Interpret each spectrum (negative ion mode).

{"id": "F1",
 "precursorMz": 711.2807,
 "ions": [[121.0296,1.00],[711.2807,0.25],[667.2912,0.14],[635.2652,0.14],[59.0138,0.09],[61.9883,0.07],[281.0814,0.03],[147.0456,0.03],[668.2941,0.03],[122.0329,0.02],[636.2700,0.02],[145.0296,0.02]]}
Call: Neutral losses: CO2 to 667.2912. By mass alone: 59.0138 C2H3O2-. Collision energy 27.5.

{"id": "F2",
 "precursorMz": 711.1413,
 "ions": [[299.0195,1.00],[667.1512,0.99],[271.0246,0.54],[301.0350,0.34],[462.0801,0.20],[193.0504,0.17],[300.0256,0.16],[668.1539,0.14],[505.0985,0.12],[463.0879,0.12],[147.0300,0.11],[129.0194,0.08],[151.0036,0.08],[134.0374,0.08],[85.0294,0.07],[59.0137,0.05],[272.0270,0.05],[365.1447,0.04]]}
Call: Ion formula C30H31O20-; adduct and structure open. Class: Flavonoids. Collision energy 27.5.
Peak assignments: 667.1512 = C29H31O18- (loss of CO2); 505.0985 = C23H21O13-; 462.0801 = C21H18O12-•; 193.0504 = C10H9O4-; 147.0300 = C5H7O5-; 129.0194 = C5H5O4-; 85.0294 = C4H5O2-; 59.0137 = C2H3O2-

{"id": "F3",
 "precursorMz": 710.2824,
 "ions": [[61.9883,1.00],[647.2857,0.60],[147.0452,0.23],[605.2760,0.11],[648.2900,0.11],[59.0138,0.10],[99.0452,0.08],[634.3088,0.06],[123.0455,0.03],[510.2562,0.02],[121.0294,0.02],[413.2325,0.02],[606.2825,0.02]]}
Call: By mass alone: 99.0452 C5H7O2-, 59.0138 C2H3O2-. Collision energy 27.5.

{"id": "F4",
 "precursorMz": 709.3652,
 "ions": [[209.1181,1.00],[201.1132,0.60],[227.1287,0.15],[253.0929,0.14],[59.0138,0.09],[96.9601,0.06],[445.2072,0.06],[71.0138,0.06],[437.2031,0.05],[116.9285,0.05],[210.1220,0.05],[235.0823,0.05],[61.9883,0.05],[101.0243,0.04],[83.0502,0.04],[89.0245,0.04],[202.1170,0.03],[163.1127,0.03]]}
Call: By mass alone: 71.0138 C3H3O2-, 59.0138 C2H3O2-. Collision energy 27.5.

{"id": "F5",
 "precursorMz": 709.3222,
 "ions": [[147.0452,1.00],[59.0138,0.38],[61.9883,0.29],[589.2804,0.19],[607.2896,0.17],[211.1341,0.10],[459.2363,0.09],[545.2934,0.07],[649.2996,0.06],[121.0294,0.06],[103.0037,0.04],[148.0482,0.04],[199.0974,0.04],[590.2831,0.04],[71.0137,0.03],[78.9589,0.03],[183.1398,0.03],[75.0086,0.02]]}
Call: By mass alone: 121.0294 C7H5O2-, 59.0138 C2H3O2-. Collision energy 27.5.

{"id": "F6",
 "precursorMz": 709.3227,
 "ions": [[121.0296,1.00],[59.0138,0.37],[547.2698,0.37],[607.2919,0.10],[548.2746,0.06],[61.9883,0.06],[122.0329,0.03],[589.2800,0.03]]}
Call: Tentative composition C39H49O12-. Collision energy 27.5.
Peak assignments: 607.2919 = C35H43O9-; 547.2698 = C33H39O7-; 121.0296 = C7H5O2-; 59.0138 = C2H3O2-

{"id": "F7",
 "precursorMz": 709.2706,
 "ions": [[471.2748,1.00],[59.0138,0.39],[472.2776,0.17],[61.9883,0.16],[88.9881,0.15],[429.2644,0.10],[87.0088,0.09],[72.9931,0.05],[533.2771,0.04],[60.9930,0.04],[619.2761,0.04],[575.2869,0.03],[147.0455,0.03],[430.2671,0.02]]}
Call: Tentative composition C34H45O16-. Collision energy 27.5.

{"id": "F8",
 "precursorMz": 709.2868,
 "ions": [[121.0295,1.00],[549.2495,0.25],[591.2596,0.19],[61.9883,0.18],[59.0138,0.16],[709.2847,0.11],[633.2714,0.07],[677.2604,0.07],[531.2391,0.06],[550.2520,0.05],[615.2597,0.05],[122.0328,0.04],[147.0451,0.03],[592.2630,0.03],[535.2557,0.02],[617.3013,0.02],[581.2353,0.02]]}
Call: Tentative composition C38H45O13-. Collision energy 27.5.
Peak assignments: 709.2847 = precursor; 677.2604 = C37H41O12- (loss of CH4O); 633.2714 = C36H41O10- (loss of C2H4O3); 615.2597 = C36H39O9- (loss of C2H6O4); 591.2596 = C34H39O9-; 549.2495 = C32H37O8-; 531.2391 = C32H35O7-; 121.0295 = C7H5O2-; 59.0138 = C2H3O2-

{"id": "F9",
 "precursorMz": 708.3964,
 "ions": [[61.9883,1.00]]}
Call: Tentative composition C37H58NO12-. Collision energy 27.5.

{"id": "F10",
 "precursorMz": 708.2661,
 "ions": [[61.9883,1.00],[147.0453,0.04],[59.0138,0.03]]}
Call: Formula candidates: C37H42NO13- (score 0.74, explains 94%). Collision energy 27.5.

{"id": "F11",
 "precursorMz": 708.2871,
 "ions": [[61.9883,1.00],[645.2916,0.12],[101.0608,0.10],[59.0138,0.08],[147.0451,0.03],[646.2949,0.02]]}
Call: Formula candidates: C34H46NO15- (score 0.83, explains 94%). Assuming C34H46NO15-: assigned ions: 101.0608 C5H9O2-, 59.0138 C2H3O2-. Collision energy 27.5.

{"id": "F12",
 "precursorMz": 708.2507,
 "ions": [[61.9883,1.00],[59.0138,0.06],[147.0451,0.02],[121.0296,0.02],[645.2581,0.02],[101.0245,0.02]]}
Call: By mass alone: 59.0138 C2H3O2-. Formula candidates: C33H42NO16- (score 0.88, explains 100%). Collision energy 27.5.

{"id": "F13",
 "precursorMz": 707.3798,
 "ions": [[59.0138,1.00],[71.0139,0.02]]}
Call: By mass alone: 59.0138 C2H3O2-. Formula candidates: C33H59N2O12S- (score 0.35, explains 93%). Collision energy 27.5.

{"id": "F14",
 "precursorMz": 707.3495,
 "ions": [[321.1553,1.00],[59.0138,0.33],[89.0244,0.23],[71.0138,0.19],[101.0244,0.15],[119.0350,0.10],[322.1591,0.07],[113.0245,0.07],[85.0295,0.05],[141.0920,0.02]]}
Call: By mass alone: 113.0245 C5H5O3-, 101.0244 C4H5O3-, 89.0244 C3H5O3-, 85.0295 C4H5O2-, 71.0138 C3H3O2-, 59.0138 C2H3O2-. Often a marker: 89.0244 (lactate); isomers are possible. Collision energy 27.5.

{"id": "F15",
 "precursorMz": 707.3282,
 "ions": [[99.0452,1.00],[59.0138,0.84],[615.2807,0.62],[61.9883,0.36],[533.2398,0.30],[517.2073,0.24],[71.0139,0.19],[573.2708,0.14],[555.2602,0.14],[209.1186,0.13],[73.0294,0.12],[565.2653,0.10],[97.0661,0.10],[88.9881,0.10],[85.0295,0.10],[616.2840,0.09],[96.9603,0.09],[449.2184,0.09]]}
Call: Tentative composition C36H51O14-. Collision energy 27.5.
Peak assignments: 615.2807 = C33H43O11- (loss of C3H8O3); 573.2708 = C31H41O10-; 565.2653 = C29H41O11-; 555.2602 = C31H39O9-; 533.2398 = C28H37O10-; 449.2184 = C24H33O8-; 209.1186 = C12H17O3-; 99.0452 = C5H7O2-; 97.0661 = C6H9O-; 88.9881 = C2HO4-; 85.0295 = C4H5O2-; 73.0294 = C3H5O2-; 71.0139 = C3H3O2-; 59.0138 = C2H3O2-

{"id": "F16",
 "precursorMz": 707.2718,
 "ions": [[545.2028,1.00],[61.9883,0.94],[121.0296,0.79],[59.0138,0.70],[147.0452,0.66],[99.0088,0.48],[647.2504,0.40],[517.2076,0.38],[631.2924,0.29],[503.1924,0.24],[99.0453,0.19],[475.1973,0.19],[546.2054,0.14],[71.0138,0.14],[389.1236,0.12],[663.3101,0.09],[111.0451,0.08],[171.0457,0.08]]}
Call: Tentative composition C38H43O13-. Collision energy 27.5.
Peak assignments: 647.2504 = C36H39O11- (loss of C2H4O2); 545.2028 = C28H33O11-; 503.1924 = C26H31O10-; 475.1973 = C25H31O9-; 171.0457 = C11H7O2-; 147.0452 = C9H7O2-; 121.0296 = C7H5O2-; 111.0451 = C6H7O2-; 99.0453 = C5H7O2-; 99.0088 = C4H3O3-; 71.0138 = C3H3O2-; 59.0138 = C2H3O2-

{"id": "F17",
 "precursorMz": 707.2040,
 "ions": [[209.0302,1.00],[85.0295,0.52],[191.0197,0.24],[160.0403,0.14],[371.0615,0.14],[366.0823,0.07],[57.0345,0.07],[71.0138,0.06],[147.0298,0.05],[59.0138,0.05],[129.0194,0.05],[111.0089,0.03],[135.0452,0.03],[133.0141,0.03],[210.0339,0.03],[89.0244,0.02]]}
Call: Tentative composition C29H39O20-. Collision energy 27.5.
Peak assignments: 209.0302 = C6H9O8-; 191.0197 = C6H7O7-; 147.0298 = C5H7O5-; 129.0194 = C5H5O4-; 85.0295 = C4H5O2-; 71.0138 = C3H3O2-; 59.0138 = C2H3O2-; 57.0345 = C3H5O-

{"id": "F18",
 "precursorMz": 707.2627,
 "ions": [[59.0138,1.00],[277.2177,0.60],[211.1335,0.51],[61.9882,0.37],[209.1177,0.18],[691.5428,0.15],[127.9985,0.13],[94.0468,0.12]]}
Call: By mass alone: 59.0138 C2H3O2-. Formula candidates: C28H43N4O17- (score 0.19, explains 84%). Collision energy 27.5.

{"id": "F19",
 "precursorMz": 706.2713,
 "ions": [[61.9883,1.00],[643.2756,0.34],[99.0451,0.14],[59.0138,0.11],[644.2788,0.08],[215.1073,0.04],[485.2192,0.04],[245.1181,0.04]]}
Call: By mass alone: 99.0451 C5H7O2-, 59.0138 C2H3O2-. Collision energy 27.5.

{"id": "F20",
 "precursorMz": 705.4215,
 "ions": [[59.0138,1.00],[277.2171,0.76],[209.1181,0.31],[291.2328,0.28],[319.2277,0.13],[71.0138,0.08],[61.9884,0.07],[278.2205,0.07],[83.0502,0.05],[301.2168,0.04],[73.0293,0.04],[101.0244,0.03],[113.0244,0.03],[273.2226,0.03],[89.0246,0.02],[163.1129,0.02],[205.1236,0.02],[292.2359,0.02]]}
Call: By mass alone: 83.0502 C5H7O-, 71.0138 C3H3O2-, 59.0138 C2H3O2-. Collision energy 27.5.

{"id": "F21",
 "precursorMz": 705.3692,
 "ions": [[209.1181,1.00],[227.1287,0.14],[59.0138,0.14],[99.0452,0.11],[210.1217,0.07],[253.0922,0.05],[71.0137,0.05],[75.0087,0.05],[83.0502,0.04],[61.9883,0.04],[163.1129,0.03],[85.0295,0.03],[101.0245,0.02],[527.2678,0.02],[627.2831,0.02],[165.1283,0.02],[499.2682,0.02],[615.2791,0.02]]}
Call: Tentative composition C34H57O15-. Collision energy 27.5.
Peak assignments: 227.1287 = C12H19O4-; 209.1181 = C12H17O3-; 99.0452 = C5H7O2-; 83.0502 = C5H7O-; 75.0087 = C2H3O3-; 71.0137 = C3H3O2-; 59.0138 = C2H3O2-

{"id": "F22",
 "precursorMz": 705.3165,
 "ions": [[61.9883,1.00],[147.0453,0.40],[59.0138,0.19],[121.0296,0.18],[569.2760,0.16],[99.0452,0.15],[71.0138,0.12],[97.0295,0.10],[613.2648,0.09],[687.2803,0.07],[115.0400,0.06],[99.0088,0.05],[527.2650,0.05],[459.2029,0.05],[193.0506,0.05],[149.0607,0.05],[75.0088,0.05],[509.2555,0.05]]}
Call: By mass alone: 115.0400 C5H7O3-, 99.0452 C5H7O2-, 99.0088 C4H3O3-, 97.0295 C5H5O2-, 71.0138 C3H3O2-, 59.0138 C2H3O2-. Formula candidates: C38H49N4O5S2- (score 0.17, explains 100%). Collision energy 27.5.

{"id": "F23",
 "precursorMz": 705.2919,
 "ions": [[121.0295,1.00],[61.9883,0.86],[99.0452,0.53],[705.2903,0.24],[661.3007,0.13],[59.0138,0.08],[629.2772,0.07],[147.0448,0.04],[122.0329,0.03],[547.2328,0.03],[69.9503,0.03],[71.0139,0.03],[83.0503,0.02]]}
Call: Tentative composition C39H45O12-. Collision energy 27.5.
Peak assignments: 705.2903 = precursor; 629.2772 = C37H41O9- (loss of C2H4O3); 147.0448 = C9H7O2-; 121.0295 = C7H5O2-; 99.0452 = C5H7O2-; 59.0138 = C2H3O2-

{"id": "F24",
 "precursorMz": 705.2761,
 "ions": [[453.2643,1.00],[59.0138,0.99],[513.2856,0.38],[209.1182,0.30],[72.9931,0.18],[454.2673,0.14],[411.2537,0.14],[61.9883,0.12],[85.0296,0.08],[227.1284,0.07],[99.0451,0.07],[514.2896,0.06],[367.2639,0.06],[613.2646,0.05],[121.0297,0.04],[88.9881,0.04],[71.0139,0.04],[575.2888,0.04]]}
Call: Ion formula C35H45O15-; adduct and structure open. Collision energy 27.5.
Peak assignments: 575.2888 = C31H43O10-; 513.2856 = C30H41O7-; 209.1182 = C12H17O3-; 121.0297 = C7H5O2-; 99.0451 = C5H7O2-; 88.9881 = C2HO4-; 85.0296 = C4H5O2-; 72.9931 = C2HO3-; 71.0139 = C3H3O2-; 59.0138 = C2H3O2-

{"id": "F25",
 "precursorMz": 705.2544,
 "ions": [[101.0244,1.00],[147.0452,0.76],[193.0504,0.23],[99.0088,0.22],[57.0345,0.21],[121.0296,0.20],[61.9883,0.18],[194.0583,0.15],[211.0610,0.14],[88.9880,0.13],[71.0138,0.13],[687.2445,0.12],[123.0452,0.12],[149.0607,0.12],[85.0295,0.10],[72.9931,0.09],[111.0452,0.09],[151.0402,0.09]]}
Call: Neutral losses: H2O to 687.2445. By mass alone: 123.0452 C7H7O2-, 111.0452 C6H7O2-, 101.0244 C4H5O3-, 99.0088 C4H3O3-, 85.0295 C4H5O2-, 72.9931 C2HO3-, 71.0138 C3H3O2-, 57.0345 C3H5O-. Collision energy 27.5.

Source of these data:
Study organism: Melia azedarach
MS platform: Q Exactive
Title: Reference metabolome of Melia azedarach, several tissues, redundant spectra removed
